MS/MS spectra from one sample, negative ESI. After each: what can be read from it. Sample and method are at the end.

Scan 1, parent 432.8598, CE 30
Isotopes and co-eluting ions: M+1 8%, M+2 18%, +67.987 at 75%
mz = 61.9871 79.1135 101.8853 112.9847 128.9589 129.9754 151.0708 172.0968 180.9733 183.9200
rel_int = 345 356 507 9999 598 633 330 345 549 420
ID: Likely inorganic or metal-containing ion. (p = 0.80). tR 2753 s.

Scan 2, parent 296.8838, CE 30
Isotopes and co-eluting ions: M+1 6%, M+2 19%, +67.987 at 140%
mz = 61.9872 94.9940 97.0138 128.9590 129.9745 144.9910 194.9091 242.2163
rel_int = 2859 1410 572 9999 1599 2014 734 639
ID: Likely inorganic or metal-containing ion. (p = 0.80). tR 2757 s.

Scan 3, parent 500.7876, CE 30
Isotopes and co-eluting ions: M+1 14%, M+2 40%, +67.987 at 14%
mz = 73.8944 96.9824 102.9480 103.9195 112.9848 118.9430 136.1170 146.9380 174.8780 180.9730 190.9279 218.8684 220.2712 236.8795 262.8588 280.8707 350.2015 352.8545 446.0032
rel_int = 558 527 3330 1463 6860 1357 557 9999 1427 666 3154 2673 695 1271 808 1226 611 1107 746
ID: Likely inorganic or metal-containing ion. (p = 0.80). tR 2762 s.

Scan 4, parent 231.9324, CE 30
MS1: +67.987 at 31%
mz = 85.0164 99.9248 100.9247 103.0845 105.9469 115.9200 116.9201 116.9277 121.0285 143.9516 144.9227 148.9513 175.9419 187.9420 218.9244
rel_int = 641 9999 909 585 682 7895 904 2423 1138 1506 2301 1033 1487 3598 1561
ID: Likely inorganic or metal-containing ion. (p = 0.80). tR 2763 s.

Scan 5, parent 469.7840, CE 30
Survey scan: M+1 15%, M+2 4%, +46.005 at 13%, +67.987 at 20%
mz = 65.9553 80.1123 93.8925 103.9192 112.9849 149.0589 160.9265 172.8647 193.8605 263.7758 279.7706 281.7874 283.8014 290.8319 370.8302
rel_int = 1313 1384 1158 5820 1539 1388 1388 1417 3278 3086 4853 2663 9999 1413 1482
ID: Likely inorganic or metal-containing ion. (p = 0.80). tR 2765 s.

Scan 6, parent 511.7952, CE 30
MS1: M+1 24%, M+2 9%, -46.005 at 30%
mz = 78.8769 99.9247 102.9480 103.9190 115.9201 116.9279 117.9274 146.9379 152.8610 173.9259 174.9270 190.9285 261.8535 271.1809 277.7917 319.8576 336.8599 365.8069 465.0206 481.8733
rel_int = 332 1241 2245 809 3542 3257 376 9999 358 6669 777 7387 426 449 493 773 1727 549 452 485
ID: Likely inorganic or metal-containing ion. (p = 0.80). tR 2765 s.

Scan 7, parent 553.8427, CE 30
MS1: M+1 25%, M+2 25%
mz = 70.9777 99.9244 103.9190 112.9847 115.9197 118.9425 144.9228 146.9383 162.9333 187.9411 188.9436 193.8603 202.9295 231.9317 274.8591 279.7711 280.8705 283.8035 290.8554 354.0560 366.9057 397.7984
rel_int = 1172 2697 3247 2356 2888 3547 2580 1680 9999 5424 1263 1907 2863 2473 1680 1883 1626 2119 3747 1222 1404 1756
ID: Likely inorganic or metal-containing ion. (p = 0.80). tR 2765 s.

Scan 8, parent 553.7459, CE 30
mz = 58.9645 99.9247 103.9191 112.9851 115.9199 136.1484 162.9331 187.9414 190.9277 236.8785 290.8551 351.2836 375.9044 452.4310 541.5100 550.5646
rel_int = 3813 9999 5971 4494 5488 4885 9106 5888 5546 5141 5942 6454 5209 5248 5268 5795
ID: Likely inorganic or metal-containing ion. (p = 0.65) The spectrum may be mixed. tR 2767 s.

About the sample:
Species named by the depositors: Reticulitermes speratus
Acquired on: Q Exactive
Run details: organism: Reticulitermes speratus; tissue: King food; isolate: KF_MT548
